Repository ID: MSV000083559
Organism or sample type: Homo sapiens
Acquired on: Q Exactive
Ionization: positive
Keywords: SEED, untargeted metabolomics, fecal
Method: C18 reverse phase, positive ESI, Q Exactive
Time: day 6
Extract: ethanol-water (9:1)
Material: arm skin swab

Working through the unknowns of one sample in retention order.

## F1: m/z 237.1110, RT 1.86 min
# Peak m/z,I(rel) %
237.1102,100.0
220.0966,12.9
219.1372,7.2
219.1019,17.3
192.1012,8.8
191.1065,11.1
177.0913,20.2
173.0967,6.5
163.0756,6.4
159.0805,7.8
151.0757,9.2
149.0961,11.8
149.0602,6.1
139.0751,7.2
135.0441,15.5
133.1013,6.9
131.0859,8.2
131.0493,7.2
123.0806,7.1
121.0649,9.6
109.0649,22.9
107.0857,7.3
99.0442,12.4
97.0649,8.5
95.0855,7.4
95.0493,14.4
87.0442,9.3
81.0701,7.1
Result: Mass differences fit CH2O2 to 191.1065. Small ions: 131.0859 C10H11+, 107.0857 C8H11+, 95.0855 C7H11+, 87.0442 C4H7O2+, 81.0701 C6H9+. No formula scored well. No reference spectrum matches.

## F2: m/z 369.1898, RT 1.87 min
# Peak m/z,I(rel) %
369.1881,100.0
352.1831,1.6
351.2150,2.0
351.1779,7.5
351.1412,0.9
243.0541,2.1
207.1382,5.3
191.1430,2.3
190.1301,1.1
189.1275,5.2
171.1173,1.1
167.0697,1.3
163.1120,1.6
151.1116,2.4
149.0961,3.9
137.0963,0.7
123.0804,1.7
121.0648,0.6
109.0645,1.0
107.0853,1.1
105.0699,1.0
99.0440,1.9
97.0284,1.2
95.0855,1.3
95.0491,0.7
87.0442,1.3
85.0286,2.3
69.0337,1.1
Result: Mass differences fit H2O to 351.1779, C6H10O5 to 207.1382, C6H12O6 to 189.1275. Tentative composition C19H29O7+. This scan alone may not settle the call. Confidence 0.90.

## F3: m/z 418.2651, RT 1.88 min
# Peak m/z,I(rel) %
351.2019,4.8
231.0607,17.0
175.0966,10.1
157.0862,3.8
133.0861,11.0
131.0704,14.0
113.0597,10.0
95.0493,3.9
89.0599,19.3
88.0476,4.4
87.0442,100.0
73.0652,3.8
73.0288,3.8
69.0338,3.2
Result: Peaks explained: 175.0966 C8H15O4+, 133.0861 C6H13O3+, 131.0704 C6H11O3+, 113.0597 C6H9O2+, 89.0599 C4H9O2+, 87.0442 C4H7O2+. [M+NH4]+ of C17H36O10; a weak lead is COC(O)COCCOCCOCCOCCOCCOCCOCCO or something close to it. Confidence 0.50.
Ranked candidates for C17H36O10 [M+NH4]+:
- COC(O)COCCOCCOCCOCCOCCOCCOCCO 0.17
- none of these 0.83

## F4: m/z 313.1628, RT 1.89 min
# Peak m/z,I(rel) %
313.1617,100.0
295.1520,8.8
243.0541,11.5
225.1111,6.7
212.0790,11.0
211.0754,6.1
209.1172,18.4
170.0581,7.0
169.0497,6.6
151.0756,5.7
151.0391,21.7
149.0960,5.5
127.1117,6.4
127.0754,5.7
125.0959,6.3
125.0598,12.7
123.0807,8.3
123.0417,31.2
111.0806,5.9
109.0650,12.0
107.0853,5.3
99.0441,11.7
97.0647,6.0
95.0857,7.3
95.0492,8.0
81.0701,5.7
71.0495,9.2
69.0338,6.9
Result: Mass differences fit H2O to 295.1520. Ion C14H26NaO6+, likely [M+Na]+ of C14H26O6; structure open. Confidence 0.83.

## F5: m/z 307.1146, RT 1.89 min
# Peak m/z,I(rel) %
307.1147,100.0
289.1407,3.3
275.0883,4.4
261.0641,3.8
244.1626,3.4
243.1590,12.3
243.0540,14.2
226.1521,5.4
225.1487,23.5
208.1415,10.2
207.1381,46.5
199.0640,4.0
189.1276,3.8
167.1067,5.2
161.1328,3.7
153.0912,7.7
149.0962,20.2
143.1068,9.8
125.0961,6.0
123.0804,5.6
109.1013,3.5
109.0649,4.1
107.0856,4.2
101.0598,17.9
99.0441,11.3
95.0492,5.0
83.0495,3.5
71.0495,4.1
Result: Small ions: 109.1013 C8H13+, 107.0856 C8H11+, 83.0495 C5H7O+, 71.0495 C4H7O+. No formula scored well. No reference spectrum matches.

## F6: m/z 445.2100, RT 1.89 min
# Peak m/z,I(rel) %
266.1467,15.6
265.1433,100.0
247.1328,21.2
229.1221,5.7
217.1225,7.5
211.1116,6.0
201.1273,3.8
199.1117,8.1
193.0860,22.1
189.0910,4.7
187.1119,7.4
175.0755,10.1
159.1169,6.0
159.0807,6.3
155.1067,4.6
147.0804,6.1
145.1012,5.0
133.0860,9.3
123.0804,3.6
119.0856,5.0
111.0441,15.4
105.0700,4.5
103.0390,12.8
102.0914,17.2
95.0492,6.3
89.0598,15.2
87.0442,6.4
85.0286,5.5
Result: [M+H]+ of C21H32O10; probably dihydrophaseic acid 4-O-glucoside, CC(C=CC1(O)C2(C)COC1(C)CC(OC1OC(CO)C(O)C(O)C1O)C2)=CC(=O)O or a near isomer. Class: Prenol lipids. Confidence 0.75.
Ranked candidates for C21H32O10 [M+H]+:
- dihydrophaseic acid 4-O-glucoside, CC(C=CC1(O)C2(C)COC1(C)CC(OC1OC(CO)C(O)C(O)C1O)C2)=CC(=O)O 0.75
- none of these 0.25

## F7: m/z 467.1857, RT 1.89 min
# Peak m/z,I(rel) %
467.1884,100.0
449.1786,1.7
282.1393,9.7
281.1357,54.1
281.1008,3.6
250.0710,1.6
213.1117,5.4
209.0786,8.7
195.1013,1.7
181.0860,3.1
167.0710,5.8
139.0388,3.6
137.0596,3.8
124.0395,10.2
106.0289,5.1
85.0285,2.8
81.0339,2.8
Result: [M+Na]+ of C21H32O10; a weak lead is dihydrophaseic acid 4-O-glucoside, CC(C=CC1(O)C2(C)COC1(C)CC(OC1OC(CO)C(O)C(O)C1O)C2)=CC(=O)O or something close to it. Another ion of the same compound would help confirm this. Confidence 0.56.

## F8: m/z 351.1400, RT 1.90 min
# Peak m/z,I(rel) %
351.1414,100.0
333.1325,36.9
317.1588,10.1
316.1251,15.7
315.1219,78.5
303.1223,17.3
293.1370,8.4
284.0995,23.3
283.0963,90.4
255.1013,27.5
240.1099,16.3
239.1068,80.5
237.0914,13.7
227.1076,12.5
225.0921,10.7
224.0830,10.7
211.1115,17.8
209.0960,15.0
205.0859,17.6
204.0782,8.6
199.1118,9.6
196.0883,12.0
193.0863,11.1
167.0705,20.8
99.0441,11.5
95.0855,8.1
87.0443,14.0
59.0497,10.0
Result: Small ions: 95.0855 C7H11+, 87.0443 C4H7O2+, 59.0497 C3H7O+. No formula scored well. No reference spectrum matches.

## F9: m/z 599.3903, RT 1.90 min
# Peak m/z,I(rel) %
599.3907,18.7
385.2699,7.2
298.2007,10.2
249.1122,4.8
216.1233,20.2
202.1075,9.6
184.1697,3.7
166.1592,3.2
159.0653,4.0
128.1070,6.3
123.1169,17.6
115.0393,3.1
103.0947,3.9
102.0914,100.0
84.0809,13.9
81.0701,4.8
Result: Small ions: 123.1169 C9H15+, 84.0809 C5H10N+. Formula candidates: C31H55N2O9+ (91% of fragment height). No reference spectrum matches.

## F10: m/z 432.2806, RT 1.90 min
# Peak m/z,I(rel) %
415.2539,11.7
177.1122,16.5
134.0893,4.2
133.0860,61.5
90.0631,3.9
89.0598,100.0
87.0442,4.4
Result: Mass differences fit NH3 to 415.2539. Fragments: 415.2539 C18H39O10+, 177.1122 C8H17O4+, 133.0860 C6H13O3+, 89.0598 C4H9O2+, 87.0442 C4H7O2+. [M+NH4]+ of C18H38O10, probably Nonaethylene glycol, OCCOCCOCCOCCOCCOCCOCCOCCOCCO. Class: Organooxygen compounds. Confidence 0.88.
Ranked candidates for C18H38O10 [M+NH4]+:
- Nonaethylene glycol, OCCOCCOCCOCCOCCOCCOCCOCCOCCO 0.88
- none of these 0.12

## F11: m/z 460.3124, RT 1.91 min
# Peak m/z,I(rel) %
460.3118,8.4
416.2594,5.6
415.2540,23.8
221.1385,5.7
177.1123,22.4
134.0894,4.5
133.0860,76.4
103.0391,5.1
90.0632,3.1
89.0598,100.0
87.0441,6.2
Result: Mass differences fit C2H7N to 415.2540. [M+NH4]+ of C20H42O10; best candidate, uncertain: PEG-10EO, CCOCCOCCOCCOCCOCCOCCOCCOCCOCCO. Class: Organooxygen compounds. Confidence 0.55.
Ranked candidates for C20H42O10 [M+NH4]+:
- PEG-10EO, CCOCCOCCOCCOCCOCCOCCOCCOCCOCCO 0.55
- none of these 0.45

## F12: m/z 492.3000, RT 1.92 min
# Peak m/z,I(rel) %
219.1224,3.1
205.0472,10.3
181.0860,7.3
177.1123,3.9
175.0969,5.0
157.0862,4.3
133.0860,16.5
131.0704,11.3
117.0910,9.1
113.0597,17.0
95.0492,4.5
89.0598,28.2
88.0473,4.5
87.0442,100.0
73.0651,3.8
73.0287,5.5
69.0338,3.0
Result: Fragment formulas: 133.0860 C6H13O3+, 113.0597 C6H9O2+, 89.0598 C4H9O2+, 87.0442 C4H7O2+. [M+NH4]+ of C20H42O12; a weak lead is OCCOCCOCCOCCOCCOOCCOCCOCCOCCOCCO or something close to it. Class: Organooxygen compounds. Confidence 0.52.
Ranked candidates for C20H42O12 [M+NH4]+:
- OCCOCCOCCOCCOCCOOCCOCCOCCOCCOCCO 0.20
- none of these 0.80

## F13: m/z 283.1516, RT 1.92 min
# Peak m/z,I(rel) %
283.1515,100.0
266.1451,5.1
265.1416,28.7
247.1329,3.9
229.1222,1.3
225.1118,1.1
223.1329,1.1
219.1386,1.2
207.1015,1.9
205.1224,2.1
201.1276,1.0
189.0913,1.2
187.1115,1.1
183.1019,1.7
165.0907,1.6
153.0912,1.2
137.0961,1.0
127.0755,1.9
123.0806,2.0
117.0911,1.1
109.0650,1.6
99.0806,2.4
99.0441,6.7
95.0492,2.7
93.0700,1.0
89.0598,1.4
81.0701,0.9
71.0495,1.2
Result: Mass differences fit H2O to 265.1416. Ion C13H24NaO5+, likely [M+Na]+ of C13H24O5; structure open. This scan alone may not settle the call. Confidence 0.78.

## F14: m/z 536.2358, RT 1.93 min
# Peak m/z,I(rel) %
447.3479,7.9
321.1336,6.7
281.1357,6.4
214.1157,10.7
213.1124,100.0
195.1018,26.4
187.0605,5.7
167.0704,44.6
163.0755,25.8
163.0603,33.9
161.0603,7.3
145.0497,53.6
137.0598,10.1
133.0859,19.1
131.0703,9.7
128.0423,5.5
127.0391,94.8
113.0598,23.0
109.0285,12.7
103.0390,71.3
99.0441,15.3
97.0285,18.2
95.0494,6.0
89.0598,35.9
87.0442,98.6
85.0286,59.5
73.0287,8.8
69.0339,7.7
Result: Assigned ions: 213.1124 C11H17O4+, 127.0391 C6H7O3+, 103.0390 C4H7O3+, 87.0442 C4H7O2+. Ion C23H38NO13+, likely [M+NH4]+ of C23H34O13; structure open. Confidence 0.85.

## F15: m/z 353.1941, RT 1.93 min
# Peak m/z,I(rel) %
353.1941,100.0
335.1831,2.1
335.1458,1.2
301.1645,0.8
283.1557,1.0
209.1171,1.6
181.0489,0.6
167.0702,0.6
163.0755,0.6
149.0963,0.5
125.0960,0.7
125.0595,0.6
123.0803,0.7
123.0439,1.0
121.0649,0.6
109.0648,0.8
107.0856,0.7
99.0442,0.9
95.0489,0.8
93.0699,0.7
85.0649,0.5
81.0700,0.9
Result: Mass differences fit H2O to 335.1831. Tentative composition C17H30NaO6+. This scan alone may not settle the call. Confidence 0.81.
